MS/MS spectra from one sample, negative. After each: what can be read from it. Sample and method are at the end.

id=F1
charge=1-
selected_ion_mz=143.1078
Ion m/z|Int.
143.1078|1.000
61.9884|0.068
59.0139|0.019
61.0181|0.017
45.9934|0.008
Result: Ion formula C8H15O2-; adduct and structure open. Observed at 48 s. CE 77.

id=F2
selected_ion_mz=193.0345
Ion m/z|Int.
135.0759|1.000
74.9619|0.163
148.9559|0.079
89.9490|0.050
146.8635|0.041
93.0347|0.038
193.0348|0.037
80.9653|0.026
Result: Reads as inorganic or metal-containing ion. This scan alone may not settle the call. Estimated probability 0.78. Observed at 49 s. CE 77.

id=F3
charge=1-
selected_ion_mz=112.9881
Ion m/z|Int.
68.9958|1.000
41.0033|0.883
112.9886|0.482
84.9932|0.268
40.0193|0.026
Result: Losses from the precursor: CO to 84.9932. Fragments with one fitting formula: 41.0033 C2HO-. Observed at 40 s. CE 77.

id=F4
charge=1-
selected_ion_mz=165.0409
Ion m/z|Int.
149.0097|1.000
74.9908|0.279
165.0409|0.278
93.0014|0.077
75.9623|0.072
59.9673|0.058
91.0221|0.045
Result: Candidate ion formulas, none certain: C6H13OS2- (score 0.70, explains 78%). If right, neutral C6H14OS2, [M-H]-. Assuming C6H13OS2-: assigned ions: 149.0097 C5H9OS2-, 91.0221 C3H7OS-, 74.9908 C2H3OS-. Observed at 37 s. CE 77.

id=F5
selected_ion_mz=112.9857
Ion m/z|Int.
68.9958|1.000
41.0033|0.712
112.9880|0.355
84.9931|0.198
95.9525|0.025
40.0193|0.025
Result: Losses from the precursor: CO2 to 68.9958. Fragments with one fitting formula: 41.0033 C2HO-. Observed at 47 s. CE 77.

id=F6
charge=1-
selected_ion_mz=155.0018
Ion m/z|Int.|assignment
59.0139|1.000|C2H3O2- loss of CH4O3S
80.9652|0.457|HO3S- loss of C3H6O2
45.9934|0.130|
81.9647|0.120|
79.9575|0.053|
76.9702|0.050|CHO2S- loss of C2H6O3
82.9611|0.050|
85.0044|0.021|
94.9809|0.021|
Result: Best ion formula, uncertain: C3H7O5S-. This spectrum alone may not be enough to confirm it. Estimated probability 0.84. Observed at 46 s. CE 77.

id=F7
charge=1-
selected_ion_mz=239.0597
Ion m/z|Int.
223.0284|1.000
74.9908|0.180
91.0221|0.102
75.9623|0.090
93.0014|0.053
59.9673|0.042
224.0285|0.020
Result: Candidate ion formulas, none certain: C8H15O6S- (score 0.84, explains 95%). If right, neutral C8H16O6S, [M-H]-. Assuming C8H15O6S-: fragment formulas: 223.0284 C7H11O6S-, 93.0014 C2H5O2S-, 91.0221 C3H7OS-, 74.9908 C2H3OS-. Observed at 36 s. CE 77.

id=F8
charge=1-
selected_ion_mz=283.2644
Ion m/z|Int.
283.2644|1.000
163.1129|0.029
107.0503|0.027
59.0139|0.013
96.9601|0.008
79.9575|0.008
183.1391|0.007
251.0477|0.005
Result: Ion formula C18H35O2-; adduct and structure open. This scan alone may not settle the call. Observed at 39 s. CE 77.

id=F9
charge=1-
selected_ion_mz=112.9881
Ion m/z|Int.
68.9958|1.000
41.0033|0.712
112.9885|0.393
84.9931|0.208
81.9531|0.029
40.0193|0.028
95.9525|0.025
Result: Losses from the precursor: CO to 84.9931. Fragments with one fitting formula: 41.0033 C2HO-. Observed at 46 s. CE 77.

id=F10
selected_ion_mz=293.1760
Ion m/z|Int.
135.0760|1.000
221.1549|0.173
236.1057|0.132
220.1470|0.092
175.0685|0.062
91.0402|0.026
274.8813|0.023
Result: C17H25O4-; most likely C17H26O4 as [M-H]-. No structure assigned. Some main peaks are unassigned, so the spectrum may be mixed. The spectrum may be mixed. Observed at 50 s. CE 77.

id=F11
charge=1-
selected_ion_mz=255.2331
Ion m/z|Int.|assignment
255.2329|1.000|C16H31O2- (precursor)
157.1234|0.011|C9H17O2- loss of C7H14
154.9475|0.008|
Result: C16H31O2-; most likely C16H32O2 as [M-H]-. No structure assigned. This scan alone may not settle the call. Estimated probability 0.70. Observed at 48 s. CE 77.

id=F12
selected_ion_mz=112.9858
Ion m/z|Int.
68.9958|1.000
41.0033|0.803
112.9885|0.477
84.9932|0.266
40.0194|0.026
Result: Losses from the precursor: CO2 to 68.9958. Fragments with one fitting formula: 41.0033 C2HO-. Observed at 42 s. CE 77.

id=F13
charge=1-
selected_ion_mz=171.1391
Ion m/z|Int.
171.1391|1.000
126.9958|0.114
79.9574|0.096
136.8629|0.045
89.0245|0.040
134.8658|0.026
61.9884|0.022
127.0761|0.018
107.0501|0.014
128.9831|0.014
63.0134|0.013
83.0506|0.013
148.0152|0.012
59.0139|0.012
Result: Ion formula C10H19O2-; adduct and structure open. Observed at 48 s. CE 77.

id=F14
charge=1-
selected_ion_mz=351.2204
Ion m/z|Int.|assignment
255.2332|1.000|C16H31O2- loss of CH4O3S
96.9602|0.062|HO4S-
79.9575|0.046|
311.1696|0.025|
274.8818|0.025|
351.2231|0.021|C17H35O5S- (precursor)
Result: Best ion formula, uncertain: C17H35O5S-. Another ion of the same compound would help confirm this. Estimated probability 0.74. Observed at 35 s. CE 77.

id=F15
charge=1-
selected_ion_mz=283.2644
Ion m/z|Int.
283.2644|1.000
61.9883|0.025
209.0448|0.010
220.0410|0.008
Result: Ion formula C18H35O2-; adduct and structure open. Observed at 49 s. CE 77.

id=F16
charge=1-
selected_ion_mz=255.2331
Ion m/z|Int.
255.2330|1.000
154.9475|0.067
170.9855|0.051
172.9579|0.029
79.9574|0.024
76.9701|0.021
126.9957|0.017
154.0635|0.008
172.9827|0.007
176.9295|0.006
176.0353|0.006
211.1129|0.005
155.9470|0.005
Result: C16H31O2-; most likely C16H32O2 as [M-H]-. No structure assigned. Observed at 38 s. CE 77.

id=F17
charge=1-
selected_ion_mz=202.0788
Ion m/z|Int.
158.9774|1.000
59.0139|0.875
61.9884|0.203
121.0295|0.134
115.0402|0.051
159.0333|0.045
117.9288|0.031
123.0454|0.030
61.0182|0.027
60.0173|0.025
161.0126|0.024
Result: No confident match or formula. Observed at 44 s. CE 77.

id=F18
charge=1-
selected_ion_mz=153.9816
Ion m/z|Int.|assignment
80.9652|1.000|HO3S- loss of C2H3NO2
45.9935|0.190|
153.9817|0.166|C2H4NO5S- (precursor)
79.9574|0.071|
Result: [M-H]- of C2H5NO5S, probably 2-nitroethanesulfonic acid, O=[N+]([O-])CCS(=O)(=O)O. Likely class: Organic sulfonic acids and derivatives. Estimated probability 0.80. Observed at 49 s. CE 77.
Chance of each structure for C2H5NO5S [M-H]-: 2-nitroethanesulfonic acid, O=[N+]([O-])CCS(=O)(=O)O, p=0.80 | other, p=0.20

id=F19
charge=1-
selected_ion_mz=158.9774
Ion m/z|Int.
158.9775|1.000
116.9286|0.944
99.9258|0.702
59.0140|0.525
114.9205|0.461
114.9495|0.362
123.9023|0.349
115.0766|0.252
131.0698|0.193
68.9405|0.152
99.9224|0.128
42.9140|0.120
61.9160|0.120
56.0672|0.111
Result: Ion formula C7H5Cl2-; adduct and structure open. Possibly formed in the source. Some main peaks are unassigned, so the spectrum may be mixed. Observed at 47 s. CE 77.

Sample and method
Source: Mus musculus
Acquired on: Thermo orbitrap exploris 240
Study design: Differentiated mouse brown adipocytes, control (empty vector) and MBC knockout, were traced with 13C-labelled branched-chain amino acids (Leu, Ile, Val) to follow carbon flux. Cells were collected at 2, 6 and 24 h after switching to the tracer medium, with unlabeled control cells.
This injection: genotype: control (empty vector); time: 6 h; material: differentiated brown adipocytes; treatment: 13C-labelled BCAA (Leu, Ile, Val) tracer; chromatography: HILIC; ACQUITY UPLC BEH Amide (100 × 2.1mm, 1.7um)
Study: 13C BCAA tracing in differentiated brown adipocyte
